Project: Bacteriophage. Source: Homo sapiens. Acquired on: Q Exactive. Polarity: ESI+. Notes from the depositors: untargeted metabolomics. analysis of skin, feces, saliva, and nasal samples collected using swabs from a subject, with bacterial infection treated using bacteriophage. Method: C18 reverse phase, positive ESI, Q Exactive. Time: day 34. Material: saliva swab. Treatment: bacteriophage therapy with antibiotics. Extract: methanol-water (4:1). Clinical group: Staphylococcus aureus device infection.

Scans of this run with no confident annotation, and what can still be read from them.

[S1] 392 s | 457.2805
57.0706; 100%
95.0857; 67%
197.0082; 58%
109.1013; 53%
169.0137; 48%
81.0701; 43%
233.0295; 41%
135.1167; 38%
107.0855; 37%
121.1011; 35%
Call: Ion C24H41O8+, likely [M+H]+ of C24H40O8; structure open. Confidence 0.75.
Peaks:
- m/z 57.0706 C4H9+
- m/z 81.0701 C6H9+
- m/z 95.0857 C7H11+
- m/z 107.0855 C8H11+
- m/z 109.1013 C8H13+
- m/z 121.1011 C9H13+
- m/z 135.1167 C10H15+
- m/z 169.0137 C7H5O5+
- m/z 197.0082 C8H5O6+
- m/z 233.0295 C8H9O8+

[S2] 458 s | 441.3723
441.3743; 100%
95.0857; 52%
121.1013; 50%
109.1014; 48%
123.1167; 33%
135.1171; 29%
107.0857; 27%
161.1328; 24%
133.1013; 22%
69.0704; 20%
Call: Ion C30H49O2+, likely [M+H]+ of C30H48O2; structure open. Confidence 0.77.
Possible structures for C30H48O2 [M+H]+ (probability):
- allobetulone, CC1(C)CCC23CCC4(C)C(CCC5C6(C)CCC(=O)C(C)(C)C6CCC54C)C2C1OC3 (0.08)
- Canophyllal, CC1C(=O)CCC2C1(C)CCC1C2(C)CCC2(C)C3CC(C)(C)CCC3(C=O)CCC12C (0.06)
- none of these (0.86)
Peaks:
- m/z 69.0704 C5H9+
- m/z 95.0857 C7H11+
- m/z 107.0857 C8H11+
- m/z 109.1014 C8H13+
- m/z 121.1013 C9H13+
- m/z 123.1167 C9H15+
- m/z 133.1013 C10H13+
- m/z 135.1171 C10H15+
- m/z 161.1328 C12H17+
- m/z 441.3743 C30H49O2+ (precursor)

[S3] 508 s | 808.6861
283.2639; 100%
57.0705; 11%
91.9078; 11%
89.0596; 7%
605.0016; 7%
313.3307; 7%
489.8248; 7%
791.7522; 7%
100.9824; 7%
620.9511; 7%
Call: Small ions: 89.0596 C4H9O2+, 57.0705 C4H9+. No formula scored well. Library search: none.

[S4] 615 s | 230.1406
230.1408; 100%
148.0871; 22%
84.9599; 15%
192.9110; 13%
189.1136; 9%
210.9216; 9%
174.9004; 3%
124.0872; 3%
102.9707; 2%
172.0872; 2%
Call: Best ion formula, uncertain: C12H16N5+.
